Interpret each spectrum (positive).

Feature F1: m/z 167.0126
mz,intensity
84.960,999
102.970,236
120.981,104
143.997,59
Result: Reads as calcium adduct ion (CaC5H7N2O2+). (p = 0.89). tR 403 s.

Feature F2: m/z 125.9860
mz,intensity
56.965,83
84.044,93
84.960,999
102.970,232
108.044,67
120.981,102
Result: Reads as calcium adduct ion (CaC3H4NO2+). (p = 0.65). tR 407 s.

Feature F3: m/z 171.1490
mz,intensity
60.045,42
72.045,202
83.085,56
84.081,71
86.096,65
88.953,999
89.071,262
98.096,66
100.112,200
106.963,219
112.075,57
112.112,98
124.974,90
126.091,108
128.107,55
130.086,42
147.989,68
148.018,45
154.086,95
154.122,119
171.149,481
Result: Tentative composition C9H19N2O+. tR 411 s.

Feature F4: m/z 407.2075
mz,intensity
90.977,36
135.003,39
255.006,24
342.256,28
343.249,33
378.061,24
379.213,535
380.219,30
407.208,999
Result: Tentative composition C23H27N4O3+. (p = 0.74). tR 410 s.
Assigned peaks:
- m/z 379.213 C22H27N4O2+
- m/z 407.208 C23H27N4O3+ precursor

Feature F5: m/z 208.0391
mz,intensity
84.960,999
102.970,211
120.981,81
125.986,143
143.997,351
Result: Reads as calcium adduct ion (CaC7H10N3O2+). (p = 0.80). tR 396 s.

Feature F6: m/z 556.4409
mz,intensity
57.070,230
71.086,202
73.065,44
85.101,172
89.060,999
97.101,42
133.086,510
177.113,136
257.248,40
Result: [M+NH4]+ of C28H58O9; probably Octaethylene glycol monododecyl ether, CCCCCCCCCCCCOCCOCCOCCOCCOCCOCCOCCOCCO or a near isomer. (p = 0.74). tR 413 s.
Chance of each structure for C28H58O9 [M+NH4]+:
- 74% Octaethylene glycol monododecyl ether, CCCCCCCCCCCCOCCOCCOCCOCCOCCOCCOCCOCCO
- 26% none of these
Assigned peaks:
- m/z 57.070 C4H9+
- m/z 71.086 C5H11+
- m/z 73.065 C4H9O+
- m/z 85.101 C6H13+
- m/z 89.060 C4H9O2+
- m/z 97.101 C7H13+
- m/z 133.086 C6H13O3+
- m/z 177.113 C8H17O4+
- m/z 257.248 C16H33O2+

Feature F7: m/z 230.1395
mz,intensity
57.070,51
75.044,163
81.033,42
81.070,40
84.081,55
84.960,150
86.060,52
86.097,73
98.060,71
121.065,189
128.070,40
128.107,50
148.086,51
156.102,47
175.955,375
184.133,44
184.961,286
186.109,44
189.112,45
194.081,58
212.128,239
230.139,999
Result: Tentative composition C11H20NO4+. The call may need more than this one scan. (p = 0.84). tR 395 s.
Assigned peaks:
- m/z 57.070 C4H9+
- m/z 75.044 C3H7O2+
- m/z 81.033 C5H5O+
- m/z 81.070 C6H9+
- m/z 84.081 C5H10N+
- m/z 86.060 C4H8NO+
- m/z 86.097 C5H12N+
- m/z 98.060 C5H8NO+
- m/z 121.065 C8H9O+
- m/z 128.070 C6H10NO2+
- m/z 128.107 C7H14NO+
- m/z 156.102 C8H14NO2+
- m/z 184.133 C10H18NO2+
- m/z 189.112 C9H17O4+
- m/z 212.128 C11H18NO3+
- m/z 230.139 C11H20NO4+ precursor

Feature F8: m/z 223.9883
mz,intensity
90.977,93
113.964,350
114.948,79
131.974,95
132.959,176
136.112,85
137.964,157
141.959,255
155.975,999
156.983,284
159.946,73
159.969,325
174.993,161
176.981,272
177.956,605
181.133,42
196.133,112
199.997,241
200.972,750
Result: Reads as inorganic or metal-containing ion. (p = 0.80). tR 414 s.

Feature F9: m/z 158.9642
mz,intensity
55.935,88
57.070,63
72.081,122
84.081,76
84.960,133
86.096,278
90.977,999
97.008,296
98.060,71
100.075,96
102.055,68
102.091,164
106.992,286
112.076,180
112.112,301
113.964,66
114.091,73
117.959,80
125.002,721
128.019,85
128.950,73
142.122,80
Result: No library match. No formula scored well. tR 411 s.

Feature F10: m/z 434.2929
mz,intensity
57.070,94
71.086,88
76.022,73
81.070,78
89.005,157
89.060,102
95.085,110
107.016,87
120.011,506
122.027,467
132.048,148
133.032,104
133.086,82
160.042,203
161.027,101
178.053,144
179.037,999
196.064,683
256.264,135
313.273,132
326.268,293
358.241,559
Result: Tentatively CCCCCCCCCCCCCCCC(=O)NC(CSCC(O)CO)C(=O)O or a related isomer (C22H43NO5S, [M+H]+). Class: Carboxylic acids and derivatives. (p = 0.51). tR 398 s.
Chance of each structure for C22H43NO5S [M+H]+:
- 51% CCCCCCCCCCCCCCCC(=O)NC(CSCC(O)CO)C(=O)O
- 9% CCCCCCCCCCCCCCCC(=O)NC(CSC(CO)CO)C(=O)O
- 40% none of these
Assigned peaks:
- m/z 57.070 C4H9+
- m/z 71.086 C5H11+
- m/z 76.022 C2H6NS+
- m/z 81.070 C6H9+
- m/z 89.005 C3H5OS+
- m/z 95.085 C7H11+
- m/z 107.016 C3H7O2S+
- m/z 120.011 C3H6NO2S+
- m/z 122.027 C3H8NO2S+
- m/z 132.048 C5H10NOS+
- m/z 133.032 C5H9O2S+
- m/z 160.042 C6H10NO2S+
- m/z 161.027 C6H9O3S+
- m/z 178.053 C6H12NO3S+
- m/z 179.037 C6H11O4S+
- m/z 196.064 C6H14NO4S+
- m/z 256.264 C16H34NO+
- m/z 313.273 C19H37O3+
- m/z 326.268 C19H36NO3+
- m/z 358.241 C19H36NO3S+

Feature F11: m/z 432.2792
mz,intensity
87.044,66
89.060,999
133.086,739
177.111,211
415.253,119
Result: Likely Nonaethylene glycol, OCCOCCOCCOCCOCCOCCOCCOCCOCCO (C18H38O10, [M+NH4]+). Class: Organooxygen compounds. (p = 0.88). tR 412 s.
Chance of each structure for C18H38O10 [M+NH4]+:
- 88% Nonaethylene glycol, OCCOCCOCCOCCOCCOCCOCCOCCOCCO
- 12% none of these
Assigned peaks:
- m/z 87.044 C4H7O2+
- m/z 89.060 C4H9O2+ (piece *CCOCCO)
- m/z 133.086 C6H13O3+ (piece *CCOCCOCCO)
- m/z 177.111 C8H17O4+ (piece *CCOCCOCCOCCO)
- m/z 415.253 C18H39O10+

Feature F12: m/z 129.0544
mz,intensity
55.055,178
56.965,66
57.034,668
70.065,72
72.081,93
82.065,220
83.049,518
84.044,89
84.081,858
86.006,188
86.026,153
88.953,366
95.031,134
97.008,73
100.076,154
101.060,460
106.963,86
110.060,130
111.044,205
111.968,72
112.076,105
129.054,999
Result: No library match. No formula scored well. Neutral losses: H2O to 111.044, CO to 101.060, CH2O2 to 83.049, C2H2O3 to 55.055. By mass alone: 111.044 C6H7O2+, 101.060 C5H9O2+, 84.044 C4H6NO+, 83.049 C5H7O+, 57.034 C3H5O+, 55.055 C4H7+. tR 411 s.

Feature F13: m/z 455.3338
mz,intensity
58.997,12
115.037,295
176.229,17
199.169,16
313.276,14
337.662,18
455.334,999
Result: Tentative composition C24H48NaO6+. (p = 0.81). tR 412 s.
Assigned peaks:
- m/z 115.037 C3H8NaO3+
- m/z 199.169 C12H23O2+
- m/z 455.334 C24H48NaO6+ precursor

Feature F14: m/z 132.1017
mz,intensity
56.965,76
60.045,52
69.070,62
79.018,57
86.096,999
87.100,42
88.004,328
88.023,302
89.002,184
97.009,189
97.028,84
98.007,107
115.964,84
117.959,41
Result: Likely formula C6H13NO2 ([M+H]+, ion C6H14NO2+). Much of the strong signal is not assigned to this ion. tR 404 s.

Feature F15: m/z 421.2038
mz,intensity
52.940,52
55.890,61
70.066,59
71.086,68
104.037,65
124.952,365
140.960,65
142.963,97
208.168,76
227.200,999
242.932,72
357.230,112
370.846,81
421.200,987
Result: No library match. No formula scored well. By mass alone: 71.086 C5H11+, 70.066 C4H8N+. tR 414 s.

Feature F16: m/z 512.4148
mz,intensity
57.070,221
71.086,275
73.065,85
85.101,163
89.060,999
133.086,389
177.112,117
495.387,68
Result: Tentatively Dodecylheptaglycol, CCCCCCCCCCCCOCCOCCOCCOCCOCCOCCOCCO or a related isomer (C26H54O8, [M+NH4]+). (p = 0.53). tR 414 s.
Chance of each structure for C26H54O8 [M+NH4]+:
- 53% Dodecylheptaglycol, CCCCCCCCCCCCOCCOCCOCCOCCOCCOCCOCCO
- 47% none of these
Assigned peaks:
- m/z 57.070 C4H9+
- m/z 71.086 C5H11+
- m/z 73.065 C4H9O+
- m/z 85.101 C6H13+
- m/z 89.060 C4H9O2+
- m/z 133.086 C6H13O3+
- m/z 177.112 C8H17O4+
- m/z 495.387 C26H55O8+

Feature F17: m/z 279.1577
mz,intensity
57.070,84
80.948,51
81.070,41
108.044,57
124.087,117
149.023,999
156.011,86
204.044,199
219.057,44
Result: Tentatively Dibutyl phthalate, CCCCOC(=O)c1ccccc1C(=O)OCCCC or a related isomer (C16H22O4, [M+H]+). This scan alone may not settle the call. (p = 0.60). tR 396 s.
Chance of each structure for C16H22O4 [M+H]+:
- 60% Dibutyl phthalate, CCCCOC(=O)c1ccccc1C(=O)OCCCC
- 5% Diisobutyl phthalate, CC(C)COC(=O)c1ccccc1C(=O)OCC(C)C
- 35% none of these
Assigned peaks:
- m/z 57.070 C4H9+
- m/z 81.070 C6H9+
- m/z 149.023 C8H5O3+

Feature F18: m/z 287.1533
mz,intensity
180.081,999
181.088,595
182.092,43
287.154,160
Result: Likely formula C20H18N2 ([M+H]+, ion C20H19N2+). (p = 0.72). tR 396 s.
Assigned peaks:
- m/z 180.081 C13H10N+
- m/z 181.088 C13H11N+•
- m/z 287.154 C20H19N2+ precursor

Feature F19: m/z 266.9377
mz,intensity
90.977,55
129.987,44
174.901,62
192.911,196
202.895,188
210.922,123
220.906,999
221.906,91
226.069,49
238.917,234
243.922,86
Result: Reads as inorganic or metal-containing ion. (p = 0.80). tR 414 s.

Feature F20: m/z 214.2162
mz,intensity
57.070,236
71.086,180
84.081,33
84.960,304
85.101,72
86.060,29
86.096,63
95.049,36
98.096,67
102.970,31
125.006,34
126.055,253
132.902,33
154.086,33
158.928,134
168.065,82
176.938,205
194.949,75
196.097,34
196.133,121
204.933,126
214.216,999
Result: Tentative composition C13H28NO+. tR 394 s.

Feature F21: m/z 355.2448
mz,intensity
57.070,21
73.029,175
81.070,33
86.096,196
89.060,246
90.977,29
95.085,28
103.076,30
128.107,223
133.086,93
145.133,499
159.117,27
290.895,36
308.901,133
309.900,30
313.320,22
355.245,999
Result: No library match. No formula scored well. By mass alone: 159.117 C12H15+, 145.133 C7H17N2O+, 103.076 C5H11O2+, 95.085 C7H11+, 89.060 C4H9O2+, 86.096 C5H12N+, 81.070 C6H9+, 73.029 C3H5O2+. Often a marker: 89.060 (polyethylene glycol unit), 86.096 (leucine or isoleucine immonium); isomers are possible. tR 398 s.

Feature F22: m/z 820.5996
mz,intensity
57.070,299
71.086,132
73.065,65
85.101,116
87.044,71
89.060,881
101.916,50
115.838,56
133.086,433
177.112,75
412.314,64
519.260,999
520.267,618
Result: Tentative composition C40H86NO15+. (p = 0.84). tR 409 s.
Assigned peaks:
- m/z 57.070 C4H9+
- m/z 71.086 C5H11+
- m/z 73.065 C4H9O+
- m/z 85.101 C6H13+
- m/z 87.044 C4H7O2+
- m/z 89.060 C4H9O2+
- m/z 133.086 C6H13O3+
- m/z 177.112 C8H17O4+

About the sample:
Mass spectrometer: Q Exactive
Study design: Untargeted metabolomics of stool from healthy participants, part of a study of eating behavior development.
Run type: blank
Method: C18 RP-UHPLC, Q Exactive, positive mode
Study: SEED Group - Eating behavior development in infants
